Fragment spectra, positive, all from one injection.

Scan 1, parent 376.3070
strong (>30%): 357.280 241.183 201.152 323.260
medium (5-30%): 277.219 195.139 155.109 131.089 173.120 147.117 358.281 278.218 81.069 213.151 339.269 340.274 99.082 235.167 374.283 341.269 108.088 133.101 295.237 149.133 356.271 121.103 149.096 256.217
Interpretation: Composition C20H42NO5+; not identified further. Some main peaks are unassigned, so the spectrum may be mixed. RT = 6.3 min

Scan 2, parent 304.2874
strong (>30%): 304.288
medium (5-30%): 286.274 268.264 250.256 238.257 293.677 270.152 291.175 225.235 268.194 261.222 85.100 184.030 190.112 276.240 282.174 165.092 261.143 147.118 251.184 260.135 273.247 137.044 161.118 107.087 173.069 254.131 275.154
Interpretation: Precursor loses 2 H2O to 268.264, 3 H2O to 250.256. By mass alone: 85.100 C6H13+. RT = 6.3 min

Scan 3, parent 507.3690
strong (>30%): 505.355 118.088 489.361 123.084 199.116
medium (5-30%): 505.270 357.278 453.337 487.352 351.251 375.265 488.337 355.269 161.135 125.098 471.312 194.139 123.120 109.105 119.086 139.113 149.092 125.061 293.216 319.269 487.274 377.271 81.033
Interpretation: Best ion formula, uncertain: C30H51O6+. RT = 6.4 min

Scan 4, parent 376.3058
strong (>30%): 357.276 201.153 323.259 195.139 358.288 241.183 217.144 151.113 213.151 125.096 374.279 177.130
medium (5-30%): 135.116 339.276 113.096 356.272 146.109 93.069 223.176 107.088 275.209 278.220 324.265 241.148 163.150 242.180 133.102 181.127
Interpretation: Best ion formula, uncertain: C20H42NO5+. A better scan would help confirm this. RT = 6.4 min

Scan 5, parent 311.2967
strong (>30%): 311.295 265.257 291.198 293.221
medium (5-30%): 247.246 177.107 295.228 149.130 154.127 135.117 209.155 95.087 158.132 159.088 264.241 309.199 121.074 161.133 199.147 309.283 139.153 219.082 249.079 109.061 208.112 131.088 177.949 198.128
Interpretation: Best ion formula, uncertain: C20H39O2+. A better scan would help confirm this. Some main peaks are unassigned, so the spectrum may be mixed. RT = 6.4 min

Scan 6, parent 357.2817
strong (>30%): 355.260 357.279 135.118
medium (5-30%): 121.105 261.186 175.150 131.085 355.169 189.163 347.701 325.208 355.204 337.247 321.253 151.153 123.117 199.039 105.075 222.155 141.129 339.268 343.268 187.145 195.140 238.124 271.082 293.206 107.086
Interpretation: Composition C24H37O2+; not identified further. A better scan would help confirm this. RT = 6.4 min

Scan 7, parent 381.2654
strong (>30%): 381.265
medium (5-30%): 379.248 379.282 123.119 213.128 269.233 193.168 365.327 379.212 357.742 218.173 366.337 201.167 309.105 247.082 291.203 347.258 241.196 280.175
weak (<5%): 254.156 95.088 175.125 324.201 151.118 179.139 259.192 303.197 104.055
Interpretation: Best ion formula, uncertain: C22H37O5+. A better scan would help confirm this. RT = 6.4 min

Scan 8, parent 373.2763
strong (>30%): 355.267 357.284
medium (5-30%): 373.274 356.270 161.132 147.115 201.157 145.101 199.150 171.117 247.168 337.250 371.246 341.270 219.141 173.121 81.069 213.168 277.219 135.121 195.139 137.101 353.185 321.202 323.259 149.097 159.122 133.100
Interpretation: Best ion formula, uncertain: C24H37O3+. RT = 6.4 min

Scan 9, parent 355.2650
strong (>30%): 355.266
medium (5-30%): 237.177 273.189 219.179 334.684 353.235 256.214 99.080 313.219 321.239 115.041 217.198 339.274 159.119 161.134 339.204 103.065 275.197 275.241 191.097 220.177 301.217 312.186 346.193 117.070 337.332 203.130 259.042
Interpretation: Best ion formula, uncertain: C24H35O2+. A better scan would help confirm this. Some main peaks are unassigned, so the spectrum may be mixed. RT = 6.4 min

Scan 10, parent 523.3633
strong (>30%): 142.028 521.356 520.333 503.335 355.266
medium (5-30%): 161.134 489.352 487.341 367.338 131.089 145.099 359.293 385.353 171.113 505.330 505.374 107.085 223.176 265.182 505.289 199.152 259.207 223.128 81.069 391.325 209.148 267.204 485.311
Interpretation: Precursor loses 2 H2O to 487.341, C5H8O4 to 391.325. RT = 6.4 min

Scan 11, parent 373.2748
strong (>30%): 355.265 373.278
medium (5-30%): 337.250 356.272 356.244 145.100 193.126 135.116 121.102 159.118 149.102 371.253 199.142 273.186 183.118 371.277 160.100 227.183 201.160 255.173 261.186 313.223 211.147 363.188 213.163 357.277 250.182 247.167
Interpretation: Precursor loses H2O to 355.265. By mass alone: 121.102 C9H13+. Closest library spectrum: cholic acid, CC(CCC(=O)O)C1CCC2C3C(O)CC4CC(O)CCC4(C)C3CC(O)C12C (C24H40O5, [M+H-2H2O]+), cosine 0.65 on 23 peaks; too weak to name it. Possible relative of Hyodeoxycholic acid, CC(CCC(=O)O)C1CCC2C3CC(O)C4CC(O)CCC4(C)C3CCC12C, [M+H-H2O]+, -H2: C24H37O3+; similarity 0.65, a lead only. RT = 6.4 min

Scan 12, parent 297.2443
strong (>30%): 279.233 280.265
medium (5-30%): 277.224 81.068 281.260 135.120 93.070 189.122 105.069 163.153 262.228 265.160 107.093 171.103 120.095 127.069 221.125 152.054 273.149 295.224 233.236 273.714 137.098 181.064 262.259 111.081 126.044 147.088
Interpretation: Best ion formula, uncertain: C18H33O3+. Some main peaks are unassigned, so the spectrum may be mixed. RT = 6.5 min

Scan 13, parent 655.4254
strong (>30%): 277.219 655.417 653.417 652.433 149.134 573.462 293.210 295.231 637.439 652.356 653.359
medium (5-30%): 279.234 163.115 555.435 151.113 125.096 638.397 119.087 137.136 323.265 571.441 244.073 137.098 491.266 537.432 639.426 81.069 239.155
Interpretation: Precursor loses NH3 to 638.397. By mass alone: 151.113 C10H15O+. RT = 6.5 min

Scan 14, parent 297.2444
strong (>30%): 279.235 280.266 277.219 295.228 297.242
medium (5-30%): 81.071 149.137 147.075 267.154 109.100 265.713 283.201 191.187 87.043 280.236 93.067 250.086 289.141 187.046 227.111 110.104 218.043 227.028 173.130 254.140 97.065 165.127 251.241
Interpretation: Composition C18H33O3+; not identified further. A better scan would help confirm this. Some main peaks are unassigned, so the spectrum may be mixed. RT = 6.5 min

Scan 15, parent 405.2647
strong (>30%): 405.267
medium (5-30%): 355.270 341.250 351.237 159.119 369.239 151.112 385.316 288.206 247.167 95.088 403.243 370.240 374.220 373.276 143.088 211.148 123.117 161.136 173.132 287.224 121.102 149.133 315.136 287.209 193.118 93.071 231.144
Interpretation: Best ion formula, uncertain: C24H37O5+. RT = 6.5 min

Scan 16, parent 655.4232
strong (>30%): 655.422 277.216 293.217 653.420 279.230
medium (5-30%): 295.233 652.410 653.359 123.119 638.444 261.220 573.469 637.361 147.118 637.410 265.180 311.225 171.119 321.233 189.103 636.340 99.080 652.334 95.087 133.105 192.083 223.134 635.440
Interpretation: Precursor loses H2O to 637.410. Ranked ion formulas (unconfirmed): C36H60N2NaO7+ (score 0.08, explains 62%). RT = 6.5 min

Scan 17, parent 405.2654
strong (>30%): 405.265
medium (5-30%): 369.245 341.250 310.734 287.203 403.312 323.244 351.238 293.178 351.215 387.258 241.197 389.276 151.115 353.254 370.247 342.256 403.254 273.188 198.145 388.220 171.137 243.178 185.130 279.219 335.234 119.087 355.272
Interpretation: Best ion formula, uncertain: C24H37O5+. A better scan would help confirm this. RT = 6.5 min

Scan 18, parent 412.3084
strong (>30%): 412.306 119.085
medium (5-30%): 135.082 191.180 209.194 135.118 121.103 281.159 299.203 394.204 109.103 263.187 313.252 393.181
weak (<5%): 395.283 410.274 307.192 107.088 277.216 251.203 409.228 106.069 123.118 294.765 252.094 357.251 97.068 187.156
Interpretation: Best ion formula, uncertain: C23H42NO5+. A better scan would help confirm this. RT = 6.5 min.
Assigned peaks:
412.306 = C23H42NO5+ (precursor)
395.283 = C23H39O5+ (NH3 lost)
313.252 = C22H33O+ (CH9NO4 lost)
299.203 = C20H27O2+ (C3H15NO3 lost)
277.216 = C18H29O2+ (C5H13NO3 lost)
251.203 = C16H27O2+ (C7H15NO3 lost)
191.180 = C14H23+
135.118 = C10H15+
123.118 = C9H15+
119.085 = C9H11+
Chance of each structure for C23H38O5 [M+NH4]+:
Gemeprost, CCCCC(C)(C)C(O)C=CC1C(O)CC(=O)C1CCCCC=CC(=O)OC (0.17)
Butaprost (free acid), CCCC1(C(O)CC=CC2C(O)CC(=O)C2CCCCCCC(=O)O)CCC1 (0.03)
something else (0.80)

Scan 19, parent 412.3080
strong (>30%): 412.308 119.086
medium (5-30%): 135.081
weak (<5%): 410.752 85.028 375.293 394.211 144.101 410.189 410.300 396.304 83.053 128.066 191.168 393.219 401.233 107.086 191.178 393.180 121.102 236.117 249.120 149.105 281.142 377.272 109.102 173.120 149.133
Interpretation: Best ion formula, uncertain: C23H42NO5+. A better scan would help confirm this. RT = 6.5 min.
Assigned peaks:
412.308 = C23H42NO5+ (precursor)
377.272 = C23H37O4+ (H2O + NH3 lost)
191.178 = C14H23+
144.101 = C7H14NO2+
135.081 = C9H11O+
121.102 = C9H13+
119.086 = C9H11+
107.086 = C8H11+
85.028 = C4H5O2+

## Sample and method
Sample origin: Mus musculus
Mass spectrometer: maXis
Study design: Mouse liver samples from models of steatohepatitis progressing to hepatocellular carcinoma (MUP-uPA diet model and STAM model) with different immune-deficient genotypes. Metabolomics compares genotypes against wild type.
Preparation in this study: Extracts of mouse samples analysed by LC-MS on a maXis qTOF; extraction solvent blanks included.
Genotype: Cd8a knockout
Model: MUP-uPA
Title: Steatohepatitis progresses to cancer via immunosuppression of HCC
